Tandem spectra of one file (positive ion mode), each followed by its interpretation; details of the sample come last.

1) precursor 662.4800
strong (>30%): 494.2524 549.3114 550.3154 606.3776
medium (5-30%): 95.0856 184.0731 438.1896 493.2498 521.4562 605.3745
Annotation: By mass alone: 95.0856 C7H11+. Formula: undetermined. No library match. RT 49.3 min.

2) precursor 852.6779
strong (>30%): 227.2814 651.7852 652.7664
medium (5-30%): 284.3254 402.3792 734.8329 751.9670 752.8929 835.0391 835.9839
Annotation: Ion formula probably C46H94NO12+. This scan alone may not settle the call. Some main peaks are unassigned, so the spectrum may be mixed. RT 51.3 min.

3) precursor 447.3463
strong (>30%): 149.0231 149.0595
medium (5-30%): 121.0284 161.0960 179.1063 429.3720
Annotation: Ion formula probably C28H47O4+. (p = 0.84). RT 49.3 min.
Fragment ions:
  179.1063 C11H15O2+
  161.0960 C11H13O+
  149.0595 C9H9O2+
  149.0231 C8H5O3+
  121.0284 C7H5O2+

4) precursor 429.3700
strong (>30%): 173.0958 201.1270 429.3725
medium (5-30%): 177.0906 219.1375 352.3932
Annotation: Ion formula probably C29H49O2+. (p = 0.68). RT 49.6 min.
Fragment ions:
  429.3725 C29H49O2+ precursor
  219.1375 C14H19O2+
  201.1270 C14H17O+
  177.0906 C11H13O2+
  173.0958 C12H13O+

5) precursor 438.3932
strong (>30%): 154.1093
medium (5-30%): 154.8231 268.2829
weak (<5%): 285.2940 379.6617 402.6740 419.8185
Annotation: Composition C27H52NO3+; not identified further. This scan alone may not settle the call. Some main peaks are unassigned, so the spectrum may be mixed. RT 50.3 min.

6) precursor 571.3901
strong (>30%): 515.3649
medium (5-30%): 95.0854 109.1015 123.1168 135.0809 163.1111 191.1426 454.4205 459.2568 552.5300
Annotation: By mass alone: 135.0809 C9H11O+, 123.1168 C9H15+, 109.1015 C8H13+, 95.0854 C7H11+. Formula: undetermined. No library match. RT 51.0 min.

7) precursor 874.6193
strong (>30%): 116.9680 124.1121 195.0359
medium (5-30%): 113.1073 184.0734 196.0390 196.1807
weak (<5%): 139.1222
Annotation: By mass alone: 124.1121 C8H14N+, 113.1073 C6H13N2+. Formula: undetermined. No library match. RT 51.2 min.

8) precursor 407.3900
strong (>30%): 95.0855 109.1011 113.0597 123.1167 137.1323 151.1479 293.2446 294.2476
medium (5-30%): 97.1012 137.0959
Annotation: Likely formula C27H50O2 ([M+H]+, ion C27H51O2+). This scan alone may not settle the call. (p = 0.78). RT 49.4 min.
Fragment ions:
  151.1479 C11H19+
  137.1323 C10H17+
  137.0959 C9H13O+
  123.1167 C9H15+
  113.0597 C6H9O2+
  109.1011 C8H13+
  97.1012 C7H13+
  95.0855 C7H11+

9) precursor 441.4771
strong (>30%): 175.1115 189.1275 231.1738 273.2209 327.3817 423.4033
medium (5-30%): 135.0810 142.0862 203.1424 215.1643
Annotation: By mass alone: 135.0810 C9H11O+. Formula: undetermined. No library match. RT 50.7 min.

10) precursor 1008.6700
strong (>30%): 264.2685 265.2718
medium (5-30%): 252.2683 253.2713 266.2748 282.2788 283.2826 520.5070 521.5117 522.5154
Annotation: Ion formula probably C52H96NO17+. The selected precursor is its M+2 isotope peak. (p = 0.74). RT 50.4 min.

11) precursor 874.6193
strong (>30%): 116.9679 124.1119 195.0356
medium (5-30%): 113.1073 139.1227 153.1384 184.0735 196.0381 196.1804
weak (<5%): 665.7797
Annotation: By mass alone: 153.1384 C9H17N2+, 139.1227 C8H15N2+, 124.1119 C8H14N+, 113.1073 C6H13N2+. Formula: undetermined. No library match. RT 50.1 min.

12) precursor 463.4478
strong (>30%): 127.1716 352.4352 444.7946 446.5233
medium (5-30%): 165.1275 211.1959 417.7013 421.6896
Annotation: Ion formula probably C27H55N6+. This scan alone may not settle the call. RT 49.9 min.

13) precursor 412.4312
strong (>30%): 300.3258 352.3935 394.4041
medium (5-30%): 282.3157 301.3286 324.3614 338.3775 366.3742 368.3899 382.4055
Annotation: Formula: undetermined. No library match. RT 49.2 min.

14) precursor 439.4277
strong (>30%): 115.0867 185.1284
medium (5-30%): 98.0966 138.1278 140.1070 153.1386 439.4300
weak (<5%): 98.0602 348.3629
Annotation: By mass alone: 153.1386 C9H17N2+, 138.1278 C9H16N+, 115.0867 C5H11N2O+, 98.0966 C6H12N+. Formula candidates: C27H55N2O2+ (100% of fragment height). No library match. RT 52.0 min.

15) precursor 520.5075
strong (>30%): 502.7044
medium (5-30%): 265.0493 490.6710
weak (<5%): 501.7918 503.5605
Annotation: Composition C34H66NO2+; not identified further. This scan alone may not settle the call. Some main peaks are unassigned, so the spectrum may be mixed. RT 50.4 min.

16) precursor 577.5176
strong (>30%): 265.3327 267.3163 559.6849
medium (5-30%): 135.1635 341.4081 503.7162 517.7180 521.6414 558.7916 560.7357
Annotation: Composition C37H69O4+; not identified further. This scan alone may not settle the call. RT 50.8 min.

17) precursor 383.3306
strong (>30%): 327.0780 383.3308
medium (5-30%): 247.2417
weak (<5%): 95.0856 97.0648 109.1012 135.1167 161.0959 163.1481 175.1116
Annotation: Ion formula probably C27H43O+. This spectrum alone may not be enough to confirm it. RT 50.1 min.

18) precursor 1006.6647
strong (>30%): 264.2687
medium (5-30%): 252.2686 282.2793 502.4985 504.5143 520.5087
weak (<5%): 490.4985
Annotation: [M+H-H2O]+ of C52H97NO18; a weak lead is iGb3Cer d18:1/16:0, CCCCCCCCCCCCCC=CC(O)C(COC1OC(CO)C(OC2OC(CO)C(O)C(OC3OC(CO)C(O)C(O)C3O)C2O)C(O)C1O)NC(=O)CCCCCCCCCCCCCCC or something close to it. (p = 0.53). RT 50.3 min.
Fragment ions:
  504.5143 C34H66NO+
  502.4985 C34H64NO+
  282.2793 C18H36NO+
  264.2687 C18H34N+
  252.2686 C17H34N+
Chance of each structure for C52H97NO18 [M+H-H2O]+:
  24% CCCCCCCCCCCCCC=CC(O)C(COC1OC(CO)C(OC2OC(CO)C(OC3OC(CO)C(O)C(O)C3O)C(O)C2O)C(O)C1O)NC(=O)CCCCCCCCCCCCCCC
  6% iGb3Cer d18:1/16:0, CCCCCCCCCCCCCC=CC(O)C(COC1OC(CO)C(OC2OC(CO)C(O)C(OC3OC(CO)C(O)C(O)C3O)C2O)C(O)C1O)NC(=O)CCCCCCCCCCCCCCC
  4% CCCCCCCCCCCCCC=CC(O)C(COC1OC(COC2OC(COC3OC(CO)C(O)C(O)C3O)C(O)C(O)C2O)C(O)C(O)C1O)NC(=O)CCCCCCCCCCCCCCC
  66% not listed

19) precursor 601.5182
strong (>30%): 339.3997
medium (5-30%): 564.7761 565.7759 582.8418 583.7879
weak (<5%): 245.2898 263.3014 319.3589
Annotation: Likely formula C39H70O5 ([M+H-H2O]+, ion C39H69O4+). This scan alone may not settle the call. (p = 0.79). RT 49.3 min.
Fragment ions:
  339.3997 C24H51+

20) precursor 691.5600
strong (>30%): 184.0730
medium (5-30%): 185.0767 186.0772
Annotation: Ion formula probably C38H78N2O6P+. The selected precursor is its M+2 isotope peak. (p = 0.71). RT 49.2 min.

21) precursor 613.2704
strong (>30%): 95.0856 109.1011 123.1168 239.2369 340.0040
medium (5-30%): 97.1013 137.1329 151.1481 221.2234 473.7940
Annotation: By mass alone: 151.1481 C11H19+, 137.1329 C10H17+, 123.1168 C9H15+, 109.1011 C8H13+, 97.1013 C7H13+, 95.0856 C7H11+. Formula candidates: C30H42N2NaO10+ (77% of fragment height). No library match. RT 49.0 min.

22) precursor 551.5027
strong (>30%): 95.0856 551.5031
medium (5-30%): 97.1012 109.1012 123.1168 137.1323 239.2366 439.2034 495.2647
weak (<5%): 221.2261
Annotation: Composition C35H67O4+; not identified further. Likely class: Glycerolipids. (p = 1.00). RT 49.3 min.
Fragment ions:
  551.5031 C35H67O4+ precursor
  239.2366 C16H31O+
  221.2261 C16H29+
  137.1323 C10H17+
  123.1168 C9H15+
  109.1012 C8H13+
  97.1012 C7H13+
  95.0856 C7H11+

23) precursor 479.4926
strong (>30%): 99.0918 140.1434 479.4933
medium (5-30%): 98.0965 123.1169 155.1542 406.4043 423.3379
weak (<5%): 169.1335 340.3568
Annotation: Likely formula C31H62N2O ([M+H]+, ion C31H63N2O+). (p = 0.90). RT 51.7 min.
Fragment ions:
  479.4933 C31H63N2O+ precursor
  406.4043 C27H52NO+
  169.1335 C9H17N2O+
  155.1542 C9H19N2+
  140.1434 C9H18N+
  123.1169 C9H15+
  99.0918 C5H11N2+
  98.0965 C6H12N+
Chance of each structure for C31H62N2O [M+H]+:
  18% CCCCCCCCCCCCCCCCCCCCCC(=O)NC1CC(C)(C)NC(C)(C)C1 (in silico)
  82% not listed

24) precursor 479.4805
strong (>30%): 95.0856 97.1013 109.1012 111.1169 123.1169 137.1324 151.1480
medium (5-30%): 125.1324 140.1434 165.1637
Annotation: A weak lead: FA 32:1, C32H62O2, [M+H]+. This scan alone may not settle the call. (p = 0.61). RT 49.2 min.
Fragment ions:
  165.1637 C12H21+
  151.1480 C11H19+
  137.1324 C10H17+
  125.1324 C9H17+
  123.1169 C9H15+
  111.1169 C8H15+
  109.1012 C8H13+
  97.1013 C7H13+
  95.0856 C7H11+

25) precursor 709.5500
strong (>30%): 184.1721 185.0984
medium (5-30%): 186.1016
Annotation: Ion formula probably C37H78N2O8P+. Some main peaks are unassigned, so the spectrum may be mixed. RT 52.0 min.

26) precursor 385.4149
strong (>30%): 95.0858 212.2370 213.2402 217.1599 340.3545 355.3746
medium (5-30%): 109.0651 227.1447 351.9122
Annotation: By mass alone: 109.0651 C7H9O+, 95.0858 C7H11+. Formula: undetermined. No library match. RT 49.5 min.

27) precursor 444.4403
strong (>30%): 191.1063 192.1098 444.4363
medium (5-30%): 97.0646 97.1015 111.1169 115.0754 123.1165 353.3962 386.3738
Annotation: Ion formula probably C27H58NO3+. RT 49.7 min.

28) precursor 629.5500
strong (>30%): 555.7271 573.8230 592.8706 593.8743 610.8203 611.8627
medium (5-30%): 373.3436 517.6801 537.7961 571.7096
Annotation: Composition C41H73O4+; not identified further. This scan alone may not settle the call. RT 52.0 min.

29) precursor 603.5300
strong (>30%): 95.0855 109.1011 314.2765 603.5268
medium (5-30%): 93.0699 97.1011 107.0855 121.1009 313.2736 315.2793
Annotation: By mass alone: 121.1009 C9H13+, 109.1011 C8H13+, 107.0855 C8H11+, 97.1011 C7H13+, 95.0855 C7H11+, 93.0699 C7H9+. Formula: undetermined. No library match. RT 50.0 min.

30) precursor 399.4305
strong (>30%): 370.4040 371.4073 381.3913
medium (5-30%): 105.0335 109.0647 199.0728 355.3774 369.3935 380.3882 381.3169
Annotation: Formula: undetermined. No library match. RT 49.3 min.

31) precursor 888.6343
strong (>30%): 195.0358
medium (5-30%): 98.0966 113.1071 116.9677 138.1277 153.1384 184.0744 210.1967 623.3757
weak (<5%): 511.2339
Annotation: By mass alone: 153.1384 C9H17N2+, 138.1277 C9H16N+, 113.1071 C6H13N2+, 98.0966 C6H12N+. Formula: undetermined. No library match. RT 50.1 min.

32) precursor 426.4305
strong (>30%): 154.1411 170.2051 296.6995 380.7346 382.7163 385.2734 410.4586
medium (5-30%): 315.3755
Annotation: Composition C27H56NO2+; not identified further. This scan alone may not settle the call. Some main peaks are unassigned, so the spectrum may be mixed. RT 51.4 min.

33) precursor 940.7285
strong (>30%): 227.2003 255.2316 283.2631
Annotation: [M+NH4]+ of C50H98O14; a weak lead is CCCCCCCCCCCCCCCC(=O)OCCOCCOCCOCCOCCOCCOCCOCCOCCOCCOCCOC(=O)CCCCCCCCCCC or something close to it. Likely class: Glycerolipids. (p = 0.63). RT 49.6 min.
Fragment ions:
  283.2631 C18H35O2+
  255.2316 C16H31O2+
  227.2003 C14H27O2+
Chance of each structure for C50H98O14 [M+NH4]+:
  63% CCCCCCCCCCCCCCCC(=O)OCCOCCOCCOCCOCCOCCOCCOCCOCCOCCOCCOC(=O)CCCCCCCCCCC
  37% not listed

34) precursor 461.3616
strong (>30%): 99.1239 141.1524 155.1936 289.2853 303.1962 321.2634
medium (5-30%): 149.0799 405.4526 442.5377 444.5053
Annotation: Ion formula probably C29H49O4+. This scan alone may not settle the call. Some main peaks are unassigned, so the spectrum may be mixed. RT 49.7 min.

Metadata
Sample origin: Homo sapiens
Mass spectrometer: LTQ Orbitrap Velos
This injection: material: primary human airway epithelial cells; method: lipidomics LC-MS/MS positive mode, HSS T3 column, LTQ Orbitrap Velos; treatment: icMERS-CoV infection; time: 36 h
Title: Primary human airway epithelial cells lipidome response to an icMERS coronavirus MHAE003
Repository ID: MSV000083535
